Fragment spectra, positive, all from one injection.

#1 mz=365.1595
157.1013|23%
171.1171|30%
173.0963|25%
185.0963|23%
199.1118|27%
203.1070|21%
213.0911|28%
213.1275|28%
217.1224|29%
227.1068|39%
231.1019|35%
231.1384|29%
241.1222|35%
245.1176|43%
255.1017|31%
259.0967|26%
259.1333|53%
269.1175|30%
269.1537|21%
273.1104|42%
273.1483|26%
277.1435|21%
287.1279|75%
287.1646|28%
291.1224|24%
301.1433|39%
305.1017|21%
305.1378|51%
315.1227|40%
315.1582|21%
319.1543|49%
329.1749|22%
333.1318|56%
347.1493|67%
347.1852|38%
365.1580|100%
Ion C19H25O7+, likely [M+H]+ of C19H24O7; structure open. Elutes at 15.3 min.
Peak assignments: 365.1580: C19H25O7+ (precursor) | 347.1493: C19H23O6+ (H2O lost) | 319.1543: C18H23O5+ (CH2O2 lost) | 315.1227: C18H19O5+ (CH6O2 lost) | 305.1378: C17H21O5+ (C2H4O2 lost) | 305.1017: C16H17O6+ (C3H8O lost) | 301.1433: C18H21O4+ (CH2O2 + H2O lost) | 291.1224: C16H19O5+ (C3H6O2 lost) | 287.1646: C18H23O3+ (CH2O4 lost) | 287.1279: C17H19O4+ (C2H6O3 lost) | 277.1435: C16H21O4+ (C3H4O3 lost) | 273.1483: C17H21O3+ (C2H4O4 lost) | 269.1537: C18H21O2+ (CH4O5 lost) | 269.1175: C17H17O3+ (C2H8O4 lost) | 259.1333: C16H19O3+ | 259.0967: C15H15O4+ | 255.1017: C16H15O3+ | 245.1176: C15H17O3+ | 241.1222: C16H17O2+ | 231.1384: C15H19O2+ | 231.1019: C14H15O3+ | 227.1068: C15H15O2+ | 217.1224: C14H17O2+ | 213.1275: C15H17O+ | 213.0911: C14H13O2+ | 203.1070: C13H15O2+ | 199.1118: C14H15O+ | 185.0963: C13H13O+ | 173.0963: C12H13O+ | 171.1171: C13H15+ | 157.1013: C12H13+

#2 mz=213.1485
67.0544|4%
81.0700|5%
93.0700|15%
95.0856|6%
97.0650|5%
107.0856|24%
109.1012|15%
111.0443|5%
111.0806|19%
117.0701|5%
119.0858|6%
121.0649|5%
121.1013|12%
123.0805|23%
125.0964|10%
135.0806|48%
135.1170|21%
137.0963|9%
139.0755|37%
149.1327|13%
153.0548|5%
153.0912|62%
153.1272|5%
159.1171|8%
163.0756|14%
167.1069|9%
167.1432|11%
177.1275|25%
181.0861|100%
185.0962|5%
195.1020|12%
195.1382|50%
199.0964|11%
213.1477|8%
Ion C12H21O3+, likely [M+H]+ of C12H20O3; structure open. Elutes at 15.3 min.
Peak assignments: 213.1477: C12H21O3+ (precursor) | 195.1382: C12H19O2+ (H2O lost) | 177.1275: C12H17O+ (2 H2O lost) | 167.1432: C11H19O+ (CH2O2 lost) | 167.1069: C10H15O2+ (C2H6O lost) | 159.1171: C12H15+ (3 H2O lost) | 153.1272: C10H17O+ (C2H4O2 lost) | 153.0912: C9H13O2+ (C3H8O lost) | 149.1327: C11H17+ (CH2O2 + H2O lost) | 139.0755: C8H11O2+ (C4H10O lost) | 137.0963: C9H13O+ (C3H8O2 lost) | 135.1170: C10H15+ (C2H6O3 lost) | 135.0806: C9H11O+ (C3H10O2 lost) | 125.0964: C8H13O+ (C4H8O2 lost) | 123.0805: C8H11O+ (C4H10O2 lost) | 121.1013: C9H13+ (C3H8O3 lost) | 119.0858: C9H11+ (C3H10O3 lost) | 117.0701: C9H9+ (C3H12O3 lost) | 111.0806: C7H11O+ | 111.0443: C6H7O2+ | 109.1012: C8H13+ | 107.0856: C8H11+ | 97.0650: C6H9O+ | 95.0856: C7H11+ | 93.0700: C7H9+ | 81.0700: C6H9+ | 67.0544: C5H7+

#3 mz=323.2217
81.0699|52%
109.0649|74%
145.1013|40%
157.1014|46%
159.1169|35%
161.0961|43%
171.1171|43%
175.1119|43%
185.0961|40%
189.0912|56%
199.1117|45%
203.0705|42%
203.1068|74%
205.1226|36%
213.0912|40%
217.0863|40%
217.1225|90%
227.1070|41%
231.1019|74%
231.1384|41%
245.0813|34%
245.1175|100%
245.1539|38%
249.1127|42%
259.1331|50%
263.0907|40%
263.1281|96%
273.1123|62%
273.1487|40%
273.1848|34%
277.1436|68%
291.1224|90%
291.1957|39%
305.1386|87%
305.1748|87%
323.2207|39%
Composition C19H31O4+; not identified further. This scan alone may not settle the call. Some main peaks are unassigned, so the spectrum may be mixed. Elutes at 15.4 min.

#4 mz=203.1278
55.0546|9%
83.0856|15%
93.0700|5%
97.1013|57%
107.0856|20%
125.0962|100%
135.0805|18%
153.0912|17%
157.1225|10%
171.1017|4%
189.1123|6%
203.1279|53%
[M+H]+ of C10H18O4; a weak lead is COC(=O)CCCCCCCC(=O)O or something close to it. Elutes at 15.4 min.
Structure candidates for C10H18O4 [M+H]+, most likely first: COC(=O)CCCCCCCC(=O)O: 0.40 | Sebacic acid, O=C(O)CCCCCCCCC(=O)O: 0.09 | something else: 0.51
Peak assignments: 203.1279: C10H19O4+ (precursor) | 189.1123: C9H17O4+ (CH2 lost) | 171.1017: C9H15O3+ (CH4O lost) | 157.1225: C9H17O2+ (CH2O2 lost) | 153.0912: C9H13O2+ (CH6O2 lost) | 135.0805: C9H11O+ (CH8O3 lost) | 125.0962: C8H13O+ (C2H6O3 lost) | 107.0856: C8H11+ (C2H8O4 lost) | 97.1013: C7H13+ | 93.0700: C7H9+ | 83.0856: C6H11+ | 55.0546: C4H7+

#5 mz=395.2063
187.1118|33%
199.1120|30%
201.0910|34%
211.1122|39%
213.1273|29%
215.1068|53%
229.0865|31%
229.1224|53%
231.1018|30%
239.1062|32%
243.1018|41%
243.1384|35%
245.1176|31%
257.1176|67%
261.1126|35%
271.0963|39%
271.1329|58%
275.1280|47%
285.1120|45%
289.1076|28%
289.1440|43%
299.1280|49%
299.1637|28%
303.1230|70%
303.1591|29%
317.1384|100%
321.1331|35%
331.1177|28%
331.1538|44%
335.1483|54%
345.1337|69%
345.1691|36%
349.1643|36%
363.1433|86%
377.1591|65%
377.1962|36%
Ion C21H31O7+, likely [M+H]+ of C21H30O7; structure open. Elutes at 15.4 min.
Peak assignments: 377.1962: C21H29O6+ (H2O lost) | 349.1643: C19H25O6+ (C2H6O lost) | 345.1691: C20H25O5+ (CH6O2 lost) | 335.1483: C18H23O6+ (C3H8O lost) | 331.1538: C19H23O5+ (C2H8O2 lost) | 321.1331: C17H21O6+ (C4H10O lost) | 317.1384: C18H21O5+ (C3H10O2 lost) | 303.1591: C18H23O4+ (C3H8O3 lost) | 299.1637: C19H23O3+ (C2H8O4 lost) | 299.1280: C18H19O4+ (C3H12O3 lost) | 289.1440: C17H21O4+ | 275.1280: C16H19O4+ | 261.1126: C15H17O4+ | 245.1176: C15H17O3+ | 243.1384: C16H19O2+ | 231.1018: C14H15O3+ | 229.1224: C15H17O2+ | 215.1068: C14H15O2+ | 213.1273: C15H17O+ | 211.1122: C15H15O+ | 201.0910: C13H13O2+ | 199.1120: C14H15O+ | 187.1118: C13H15O+

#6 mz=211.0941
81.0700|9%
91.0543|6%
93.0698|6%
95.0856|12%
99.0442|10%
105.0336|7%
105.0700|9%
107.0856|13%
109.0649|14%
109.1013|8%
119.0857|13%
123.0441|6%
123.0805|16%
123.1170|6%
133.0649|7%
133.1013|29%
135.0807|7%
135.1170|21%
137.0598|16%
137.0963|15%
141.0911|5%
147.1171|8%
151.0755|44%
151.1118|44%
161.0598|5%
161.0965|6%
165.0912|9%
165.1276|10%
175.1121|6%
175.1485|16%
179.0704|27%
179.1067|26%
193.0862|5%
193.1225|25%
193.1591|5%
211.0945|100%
Ion C9H16NaO4+, likely [M+Na]+ of C9H16O4; structure open. Elutes at 15.5 min.

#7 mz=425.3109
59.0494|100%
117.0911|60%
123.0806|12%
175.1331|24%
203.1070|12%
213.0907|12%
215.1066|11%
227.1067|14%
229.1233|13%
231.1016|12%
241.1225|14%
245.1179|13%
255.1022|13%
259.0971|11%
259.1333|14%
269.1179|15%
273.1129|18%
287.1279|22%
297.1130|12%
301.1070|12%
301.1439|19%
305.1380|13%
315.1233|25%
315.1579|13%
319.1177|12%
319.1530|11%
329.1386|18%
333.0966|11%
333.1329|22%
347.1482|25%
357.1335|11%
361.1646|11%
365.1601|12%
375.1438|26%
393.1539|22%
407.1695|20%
[M+H]+ of C21H44O8; best candidate, uncertain: PPG (7), CC(O)COC(C)COC(C)COC(C)COC(C)COC(C)COC(C)CO. Some main peaks are unassigned, so the spectrum may be mixed. Elutes at 15.5 min.

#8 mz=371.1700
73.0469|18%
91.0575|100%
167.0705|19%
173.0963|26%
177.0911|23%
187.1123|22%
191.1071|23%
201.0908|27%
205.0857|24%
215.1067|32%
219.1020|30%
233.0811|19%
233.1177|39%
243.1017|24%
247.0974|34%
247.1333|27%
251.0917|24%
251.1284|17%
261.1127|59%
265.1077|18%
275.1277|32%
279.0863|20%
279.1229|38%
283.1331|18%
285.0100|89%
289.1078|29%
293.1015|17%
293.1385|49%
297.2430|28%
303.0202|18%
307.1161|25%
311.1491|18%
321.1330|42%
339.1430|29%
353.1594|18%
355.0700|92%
Ion C18H27O8+, likely [M+H]+ of C18H26O8; structure open. Elutes at 15.5 min.
Peak assignments: 353.1594: C18H25O7+ (H2O lost) | 321.1330: C17H21O6+ (CH6O2 lost) | 311.1491: C16H23O6+ (C2H4O2 lost) | 293.1385: C16H21O5+ (C2H6O3 lost) | 293.1015: C15H17O6+ (C3H10O2 lost) | 289.1078: C16H17O5+ (C2H10O3 lost) | 279.1229: C15H19O5+ (C3H8O3 lost) | 275.1277: C16H19O4+ (C2H8O4 lost) | 265.1077: C14H17O5+ | 261.1127: C15H17O4+ | 251.1284: C14H19O4+ | 251.0917: C13H15O5+ | 247.1333: C15H19O3+ | 243.1017: C15H15O3+ | 233.1177: C14H17O3+ | 219.1020: C13H15O3+ | 205.0857: C12H13O3+ | 201.0908: C13H13O2+ | 191.1071: C12H15O2+ | 187.1123: C13H15O+ | 177.0911: C11H13O2+ | 173.0963: C12H13O+ | 167.0705: C9H11O3+

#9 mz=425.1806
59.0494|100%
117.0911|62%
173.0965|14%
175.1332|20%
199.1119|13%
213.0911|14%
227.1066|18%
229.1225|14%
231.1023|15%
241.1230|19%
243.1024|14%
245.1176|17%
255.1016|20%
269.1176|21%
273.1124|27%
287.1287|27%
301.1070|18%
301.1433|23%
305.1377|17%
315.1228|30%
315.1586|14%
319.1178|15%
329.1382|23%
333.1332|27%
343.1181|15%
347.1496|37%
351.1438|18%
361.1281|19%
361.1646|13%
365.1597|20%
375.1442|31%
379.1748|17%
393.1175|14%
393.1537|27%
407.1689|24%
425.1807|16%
Ion C21H29O9+, likely [M+H]+ of C21H28O9; structure open. Elutes at 15.5 min.
Peak assignments: 425.1807: C21H29O9+ (precursor) | 393.1537: C20H25O8+ (CH4O lost) | 379.1748: C20H27O7+ (CH2O2 lost) | 375.1442: C20H23O7+ (CH6O2 lost) | 365.1597: C19H25O7+ (C2H4O2 lost) | 361.1646: C20H25O6+ (CH2O2 + H2O lost) | 361.1281: C19H21O7+ (C2H8O2 lost) | 351.1438: C18H23O7+ (C3H6O2 lost) | 347.1496: C19H23O6+ (C2H6O3 lost) | 343.1181: C19H19O6+ (C2H10O3 lost) | 333.1332: C18H21O6+ (C3H8O3 lost) | 329.1382: C19H21O5+ (C2H8O4 lost) | 319.1178: C17H19O6+ | 315.1586: C19H23O4+ | 315.1228: C18H19O5+ | 305.1377: C17H21O5+ | 301.1433: C18H21O4+ | 287.1287: C17H19O4+ | 273.1124: C16H17O4+ | 245.1176: C15H17O3+ | 243.1024: C15H15O3+ | 241.1230: C16H17O2+ | 231.1023: C14H15O3+ | 229.1225: C15H17O2+ | 227.1066: C15H15O2+ | 213.0911: C14H13O2+ | 199.1119: C14H15O+ | 175.1332: C9H19O3+ | 173.0965: C12H13O+ | 117.0911: C6H13O2+ | 59.0494: C3H7O+

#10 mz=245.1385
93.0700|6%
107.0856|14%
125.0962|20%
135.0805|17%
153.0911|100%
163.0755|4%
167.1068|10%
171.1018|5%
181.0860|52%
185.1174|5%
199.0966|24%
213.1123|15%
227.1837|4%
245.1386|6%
[M+H]+ of C12H20O5; a weak lead is dimethyl 4-oxodecanedioate, COC(=O)CCCCCC(=O)CCC(=O)OC or something close to it. Elutes at 15.6 min.
Structure candidates for C12H20O5 [M+H]+, most likely first: dimethyl 4-oxodecanedioate, COC(=O)CCCCCC(=O)CCC(=O)OC: 0.38 | dimethyl 5-oxodecanedioate, COC(=O)CCCCC(=O)CCCC(=O)OC: 0.04 | dimethyl 2-(3-oxobutyl)hexanedioate, COC(=O)CCCC(CCC(C)=O)C(=O)OC: 0.03 | something else: 0.55
Peak assignments: 245.1386: C12H21O5+ (precursor) | 213.1123: C11H17O4+ (CH4O lost) | 199.0966: C10H15O4+ (C2H6O lost) | 185.1174: C10H17O3+ (C2H4O2 lost) | 181.0860: C10H13O3+ (C2H8O2 lost) | 171.1018: C9H15O3+ (C3H6O2 lost) | 167.1068: C10H15O2+ (C2H6O3 lost) | 163.0755: C10H11O2+ (C2H10O3 lost) | 153.0911: C9H13O2+ (C3H8O3 lost) | 135.0805: C9H11O+ | 125.0962: C8H13O+ | 107.0856: C8H11+ | 93.0700: C7H9+

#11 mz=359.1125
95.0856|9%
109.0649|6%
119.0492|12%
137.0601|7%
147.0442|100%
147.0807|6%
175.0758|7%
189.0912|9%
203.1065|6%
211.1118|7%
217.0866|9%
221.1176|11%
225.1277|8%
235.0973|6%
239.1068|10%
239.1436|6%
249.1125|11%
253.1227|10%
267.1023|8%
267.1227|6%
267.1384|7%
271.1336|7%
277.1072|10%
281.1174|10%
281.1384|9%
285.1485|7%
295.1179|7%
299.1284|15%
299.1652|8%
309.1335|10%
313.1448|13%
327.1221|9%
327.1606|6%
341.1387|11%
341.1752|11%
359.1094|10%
Ion formula probably C19H19O7+. Elutes at 15.7 min.
Peak assignments: 359.1094: C19H19O7+ (precursor) | 281.1174: C18H17O3+ (CH2O4 lost) | 277.1072: C15H17O5+ (C4H2O2 lost) | 271.1336: C17H19O3+ (C2O4 lost) | 267.1023: C17H15O3+ (C2H4O4 lost) | 253.1227: C17H17O2+ | 239.1068: C16H15O2+ | 235.0973: C13H15O4+ | 225.1277: C16H17O+ | 217.0866: C13H13O3+ | 211.1118: C15H15O+ | 203.1065: C13H15O2+ | 189.0912: C12H13O2+ | 175.0758: C11H11O2+ | 147.0807: C10H11O+ | 147.0442: C9H7O2+ | 137.0601: C8H9O2+ | 119.0492: C8H7O+ | 109.0649: C7H9O+ | 95.0856: C7H11+

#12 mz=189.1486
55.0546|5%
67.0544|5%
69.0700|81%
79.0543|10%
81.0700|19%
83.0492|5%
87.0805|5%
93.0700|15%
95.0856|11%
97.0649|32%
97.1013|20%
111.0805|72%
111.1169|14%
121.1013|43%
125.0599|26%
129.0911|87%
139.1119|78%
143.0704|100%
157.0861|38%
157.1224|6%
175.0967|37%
Ion C10H21O3+, likely [M+H]+ of C10H20O3; structure open. Elutes at 15.7 min.
Peak assignments: 157.1224: C9H17O2+ (CH4O lost) | 139.1119: C9H15O+ (CH6O2 lost) | 129.0911: C7H13O2+ (C3H8O lost) | 121.1013: C9H13+ (CH8O3 lost) | 111.1169: C8H15+ (C2H6O3 lost) | 111.0805: C7H11O+ (C3H10O2 lost) | 97.1013: C7H13+ (C3H8O3 lost) | 97.0649: C6H9O+ (C4H12O2 lost) | 95.0856: C7H11+ (C3H10O3 lost) | 93.0700: C7H9+ (C3H12O3 lost) | 87.0805: C5H11O+ | 83.0492: C5H7O+ | 81.0700: C6H9+ | 79.0543: C6H7+ | 69.0700: C5H9+ | 67.0544: C5H7+ | 55.0546: C4H7+

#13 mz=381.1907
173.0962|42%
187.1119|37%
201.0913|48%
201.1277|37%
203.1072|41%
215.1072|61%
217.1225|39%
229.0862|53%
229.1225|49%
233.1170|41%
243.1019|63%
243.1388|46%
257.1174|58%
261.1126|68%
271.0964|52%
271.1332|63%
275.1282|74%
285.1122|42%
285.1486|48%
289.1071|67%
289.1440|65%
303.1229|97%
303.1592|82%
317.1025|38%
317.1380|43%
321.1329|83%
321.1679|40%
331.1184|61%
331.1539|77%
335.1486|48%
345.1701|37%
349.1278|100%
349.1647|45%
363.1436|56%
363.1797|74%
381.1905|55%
Ion C20H29O7+, likely [M+H]+ of C20H28O7; structure open. Elutes at 15.7 min.
Peak assignments: 381.1905: C20H29O7+ (precursor) | 363.1797: C20H27O6+ (H2O lost) | 349.1647: C19H25O6+ (CH4O lost) | 345.1701: C20H25O5+ (2 H2O lost) | 335.1486: C18H23O6+ (C2H6O lost) | 331.1539: C19H23O5+ (CH6O2 lost) | 321.1329: C17H21O6+ (C3H8O lost) | 317.1380: C18H21O5+ (C2H8O2 lost) | 303.1592: C18H23O4+ (C2H6O3 lost) | 303.1229: C17H19O5+ (C3H10O2 lost) | 289.1440: C17H21O4+ (C3H8O3 lost) | 285.1486: C18H21O3+ (C2H8O4 lost) | 285.1122: C17H17O4+ (C3H12O3 lost) | 275.1282: C16H19O4+ | 271.1332: C17H19O3+ | 261.1126: C15H17O4+ | 243.1388: C16H19O2+ | 233.1170: C14H17O3+ | 229.1225: C15H17O2+ | 217.1225: C14H17O2+ | 215.1072: C14H15O2+ | 203.1072: C13H15O2+ | 201.1277: C14H17O+ | 201.0913: C13H13O2+ | 187.1119: C13H15O+ | 173.0962: C12H13O+

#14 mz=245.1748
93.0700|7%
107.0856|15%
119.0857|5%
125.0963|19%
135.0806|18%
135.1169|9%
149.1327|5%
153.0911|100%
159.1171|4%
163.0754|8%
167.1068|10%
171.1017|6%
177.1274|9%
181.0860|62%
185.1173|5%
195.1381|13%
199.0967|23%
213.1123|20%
Ion C13H25O4+, likely [M+H]+ of C13H24O4; structure open. Some main peaks are unassigned, so the spectrum may be mixed. Elutes at 15.7 min.

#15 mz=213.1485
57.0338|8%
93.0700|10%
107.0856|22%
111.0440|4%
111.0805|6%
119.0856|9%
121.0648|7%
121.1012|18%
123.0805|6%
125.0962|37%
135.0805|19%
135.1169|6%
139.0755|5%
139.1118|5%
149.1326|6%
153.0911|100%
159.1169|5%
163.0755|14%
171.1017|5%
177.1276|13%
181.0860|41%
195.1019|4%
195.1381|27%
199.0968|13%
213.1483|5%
Ion C12H21O3+, likely [M+H]+ of C12H20O3; structure open. Elutes at 15.7 min.
Peak assignments: 213.1483: C12H21O3+ (precursor) | 195.1381: C12H19O2+ (H2O lost) | 177.1276: C12H17O+ (2 H2O lost) | 171.1017: C9H15O3+ (C3H6 lost) | 159.1169: C12H15+ (3 H2O lost) | 153.0911: C9H13O2+ (C3H8O lost) | 149.1326: C11H17+ (CH2O2 + H2O lost) | 139.1118: C9H15O+ (C3H6O2 lost) | 139.0755: C8H11O2+ (C4H10O lost) | 135.1169: C10H15+ (C2H6O3 lost) | 135.0805: C9H11O+ (C3H10O2 lost) | 125.0962: C8H13O+ (C4H8O2 lost) | 123.0805: C8H11O+ (C4H10O2 lost) | 121.1012: C9H13+ (C3H8O3 lost) | 119.0856: C9H11+ (C3H10O3 lost) | 111.0805: C7H11O+ | 111.0440: C6H7O2+ | 107.0856: C8H11+ | 93.0700: C7H9+ | 57.0338: C3H5O+

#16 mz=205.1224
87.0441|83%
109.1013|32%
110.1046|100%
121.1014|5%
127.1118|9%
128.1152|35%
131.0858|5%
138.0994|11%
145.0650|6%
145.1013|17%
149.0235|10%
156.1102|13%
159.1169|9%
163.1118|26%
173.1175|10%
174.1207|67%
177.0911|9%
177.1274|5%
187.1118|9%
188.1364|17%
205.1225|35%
Ion formula probably C13H17O2+. Some main peaks are unassigned, so the spectrum may be mixed. Elutes at 15.8 min.

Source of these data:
Listed for the study as a whole: Synechococcus, environmental samples
Acquired on: Q Exactive HF
Preparation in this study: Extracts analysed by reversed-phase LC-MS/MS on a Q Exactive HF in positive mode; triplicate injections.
Method: positive mode LC-MS/MS, Q Exactive HF
Project: DOM Interlab-LCMS 2021 - Lab24
